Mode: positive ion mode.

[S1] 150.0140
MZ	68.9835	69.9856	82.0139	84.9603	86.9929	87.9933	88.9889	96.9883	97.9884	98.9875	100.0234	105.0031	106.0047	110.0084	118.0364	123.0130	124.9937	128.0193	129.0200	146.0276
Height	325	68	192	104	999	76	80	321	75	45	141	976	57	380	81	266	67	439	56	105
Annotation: Probably not a sample metabolite as such: magnesium adduct ion, MgC4H7O3Na+. It comes off at 0.2 min.

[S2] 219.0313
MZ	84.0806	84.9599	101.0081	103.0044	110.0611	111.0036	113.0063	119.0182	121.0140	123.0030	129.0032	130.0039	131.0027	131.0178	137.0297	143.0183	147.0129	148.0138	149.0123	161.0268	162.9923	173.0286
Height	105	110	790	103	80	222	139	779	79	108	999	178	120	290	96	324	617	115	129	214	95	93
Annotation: No formula scored well. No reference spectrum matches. It comes off at 0.3 min.

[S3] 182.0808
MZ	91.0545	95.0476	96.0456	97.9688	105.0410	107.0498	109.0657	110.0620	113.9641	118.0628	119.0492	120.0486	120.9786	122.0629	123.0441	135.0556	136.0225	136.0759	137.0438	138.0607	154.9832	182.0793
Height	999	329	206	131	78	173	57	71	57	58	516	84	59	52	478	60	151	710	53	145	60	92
ion	C7H7+ benzyl/tropylium	C6H7O+ from *c1ccc(O)cc1	-	-	-	-	-	-	-	-	C8H7O+ (loss of CH5NO2)	-	-	-	C7H7O2+ (loss of C2H5NO)	-	-	C8H10NO+ tyrosine immonium	-	-	-	C9H12NO3+ (precursor)
Annotation: Likely Tyrosine, NC(Cc1ccc(O)cc1)C(=O)O (C9H11NO3, [M+H]+). Likely class: Carboxylic acids and derivatives. A better scan would help confirm this. It comes off at 0.4 min.
Structure candidates for C9H11NO3 [M+H]+, most likely first: 0.84 Tyrosine, NC(Cc1ccc(O)cc1)C(=O)O; 0.16 something else

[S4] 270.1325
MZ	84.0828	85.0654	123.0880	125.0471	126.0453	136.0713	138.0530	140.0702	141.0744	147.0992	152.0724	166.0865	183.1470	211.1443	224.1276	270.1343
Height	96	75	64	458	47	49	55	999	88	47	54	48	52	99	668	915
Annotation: Mass differences fit CH2O2 to 224.1276. By mass alone: 140.0702 C7H10NO2+. No formula scored well. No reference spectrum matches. It comes off at 3.2 min.

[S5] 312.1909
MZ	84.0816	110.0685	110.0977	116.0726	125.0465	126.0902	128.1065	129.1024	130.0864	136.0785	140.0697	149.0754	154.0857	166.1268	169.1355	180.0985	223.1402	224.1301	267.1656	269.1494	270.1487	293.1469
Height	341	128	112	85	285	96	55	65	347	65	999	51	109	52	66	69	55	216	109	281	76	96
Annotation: By mass alone: 154.0857 C8H12NO2+, 140.0697 C7H10NO2+, 128.1065 C7H14NO+. No formula scored well. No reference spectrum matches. It comes off at 3.2 min.

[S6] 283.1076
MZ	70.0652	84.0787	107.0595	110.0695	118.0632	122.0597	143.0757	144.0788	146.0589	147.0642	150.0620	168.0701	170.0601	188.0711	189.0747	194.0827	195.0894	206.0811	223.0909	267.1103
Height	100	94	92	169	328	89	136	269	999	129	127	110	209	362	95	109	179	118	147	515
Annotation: By mass alone: 122.0597 C7H8NO+, 107.0595 C6H7N2+, 70.0652 C4H8N+. No formula scored well. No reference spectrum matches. It comes off at 3.6 min.

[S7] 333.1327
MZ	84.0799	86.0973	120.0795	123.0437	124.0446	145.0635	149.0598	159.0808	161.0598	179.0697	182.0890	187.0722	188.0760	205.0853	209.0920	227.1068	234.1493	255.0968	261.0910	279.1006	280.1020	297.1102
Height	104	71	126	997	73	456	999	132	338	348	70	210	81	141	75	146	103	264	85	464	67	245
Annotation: Mass differences fit 2 H2O to 297.1102, 3 H2O to 279.1006. By mass alone: 123.0437 C7H7O2+, 120.0795 C8H10N+, 84.0799 C5H10N+. Ranked ion formulas (unconfirmed): C10H27N2O6P2+ (88% of fragment height). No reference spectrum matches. It comes off at 3.8 min.

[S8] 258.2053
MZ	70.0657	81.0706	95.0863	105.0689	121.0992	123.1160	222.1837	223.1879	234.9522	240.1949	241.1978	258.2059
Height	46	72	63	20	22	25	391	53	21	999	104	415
ion	C4H8N+ (loss of C10H20O3)	-	-	-	-	-	C14H24NO+ (loss of 2 H2O)	-	-	C14H26NO2+ (loss of H2O)	-	C14H28NO3+ (precursor)
Annotation: Ion C14H28NO3+, likely [M+H]+ of C14H27NO3; structure open. A better scan would help confirm this. It comes off at 3.8 min.
Structure candidates for C14H27NO3 [M+H]+, most likely first: 0.10 CC1NC(CCCCCCCC(=O)O)CCC1O; 0.90 something else

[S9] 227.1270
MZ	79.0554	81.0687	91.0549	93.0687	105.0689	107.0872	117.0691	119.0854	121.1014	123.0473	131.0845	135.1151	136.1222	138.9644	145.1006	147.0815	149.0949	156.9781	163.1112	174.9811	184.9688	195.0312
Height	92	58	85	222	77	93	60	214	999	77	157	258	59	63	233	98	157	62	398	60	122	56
ion	-	C6H9+ (loss of C6H10O4)	-	C7H9+ (loss of C5H10O4)	C8H9+ (loss of C4H10O4)	-	C9H9+ (loss of C3H10O4)	C9H11+ (loss of C3H8O4)	C9H13+ (loss of C3H6O4)	-	C10H11+ (loss of C2H8O4)	C10H15+ (loss of C2H4O4)	-	-	C11H13+ (loss of CH6O4)	-	C10H13O+ (loss of C2H6O3)	-	C11H15O+ (loss of CH2O2 + H2O)	-	-	-
Annotation: Tentative composition C12H19O4+. This spectrum alone may not be enough to confirm it. It comes off at 3.8 min.
Structure candidates for C12H18O4 [M+H]+, most likely first: 0.12 12-hydroxyjasmonic acid, O=C(O)CC1CCC(=O)C1CC=CCCO; 0.07 5-[4-(5-oxooxolan-2-yl)butyl]oxolan-2-one, O=C1CCC(CCCCC2CCC(=O)O2)O1; 0.81 something else

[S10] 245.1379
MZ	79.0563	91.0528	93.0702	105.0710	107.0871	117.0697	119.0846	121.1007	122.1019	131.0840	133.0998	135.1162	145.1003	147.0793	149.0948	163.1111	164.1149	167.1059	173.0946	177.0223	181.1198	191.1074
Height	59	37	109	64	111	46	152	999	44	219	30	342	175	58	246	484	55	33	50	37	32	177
ion	-	-	C7H9+ (loss of C5H12O5)	-	-	C9H9+ (loss of C3H12O5)	C9H11+ (loss of C3H10O5)	C9H13+ (loss of C3H8O5)	-	C10H11+ (loss of C2H10O5)	-	C10H15+ (loss of C2H6O5)	C11H13+ (loss of CH8O5)	C10H11O+ (loss of C2H10O4)	C10H13O+ (loss of C2H8O4)	C11H15O+ (loss of CH6O4)	-	-	C12H13O+ (loss of H8O4)	-	-	-
Annotation: Ion C12H21O5+, likely [M+H]+ of C12H20O5; structure open. It comes off at 3.8 min.

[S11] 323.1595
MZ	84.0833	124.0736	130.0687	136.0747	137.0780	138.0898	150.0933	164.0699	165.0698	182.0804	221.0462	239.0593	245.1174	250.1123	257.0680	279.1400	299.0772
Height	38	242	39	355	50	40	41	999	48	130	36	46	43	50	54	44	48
ion	-	-	-	C8H10NO+ (loss of C8H13NO4)	-	-	-	C9H10NO2+ (loss of C7H13NO3)	C13H9+ (loss of C3H14N2O5)	C9H12NO3+ (loss of C7H11NO2)	-	-	-	-	-	-	-
Annotation: Tentative composition C16H23N2O5+. A better scan would help confirm this. It comes off at 4.0 min.

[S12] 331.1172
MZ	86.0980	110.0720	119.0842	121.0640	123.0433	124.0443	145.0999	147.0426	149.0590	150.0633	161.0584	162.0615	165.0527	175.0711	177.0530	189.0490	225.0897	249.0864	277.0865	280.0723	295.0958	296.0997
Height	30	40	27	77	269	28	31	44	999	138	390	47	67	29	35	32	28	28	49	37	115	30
ion	-	-	-	C8H9O+	C7H7O2+	-	-	C9H7O2+ (loss of C9H12O4)	C9H9O2+ (loss of C9H10O4)	-	C10H9O2+ (loss of C8H10O4)	-	-	-	-	-	-	-	-	-	C18H15O4+ (loss of 2 H2O)	-
Annotation: Tentative composition C18H19O6+. Another ion of the same compound would help confirm this. It comes off at 4.0 min.

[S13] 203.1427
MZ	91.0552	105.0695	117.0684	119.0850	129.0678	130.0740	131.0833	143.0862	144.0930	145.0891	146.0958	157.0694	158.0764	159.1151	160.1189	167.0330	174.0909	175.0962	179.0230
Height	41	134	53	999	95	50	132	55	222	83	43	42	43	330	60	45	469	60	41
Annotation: By mass alone: 119.0850 C9H11+, 105.0695 C8H9+. No formula scored well. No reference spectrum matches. It comes off at 4.1 min.

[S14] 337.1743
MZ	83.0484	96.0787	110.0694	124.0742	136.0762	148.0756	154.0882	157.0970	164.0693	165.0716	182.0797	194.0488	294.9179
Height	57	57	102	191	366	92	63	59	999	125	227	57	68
ion	C5H7O+	-	-	C7H10NO+	-	C9H10NO+ (loss of C8H15NO4)	-	C7H13N2O2+ (loss of C10H12O3)	C9H10NO2+ (loss of C8H15NO3)	-	C9H12NO3+ (loss of C8H13NO2)	-	-
Annotation: Tentative composition C17H25N2O5+. It comes off at 4.2 min.

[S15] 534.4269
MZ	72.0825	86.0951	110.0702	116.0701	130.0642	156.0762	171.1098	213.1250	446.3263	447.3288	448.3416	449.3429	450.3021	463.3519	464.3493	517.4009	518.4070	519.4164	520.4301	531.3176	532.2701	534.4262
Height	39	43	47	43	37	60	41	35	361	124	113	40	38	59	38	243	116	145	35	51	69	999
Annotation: Mass differences fit NH3 to 517.4009. By mass alone: 130.0642 C9H8N+, 116.0701 C5H10NO2+, 110.0702 C5H8N3+. No formula scored well. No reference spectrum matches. It comes off at 4.4 min.

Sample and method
Source: Mus musculus
Instrument: maXis
Study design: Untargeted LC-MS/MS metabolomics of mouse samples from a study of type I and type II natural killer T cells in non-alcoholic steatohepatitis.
Preparation in this study: C18 reversed-phase UHPLC, Bruker maXis Impact QTOF, positive polarity LC-MS/MS.
Method: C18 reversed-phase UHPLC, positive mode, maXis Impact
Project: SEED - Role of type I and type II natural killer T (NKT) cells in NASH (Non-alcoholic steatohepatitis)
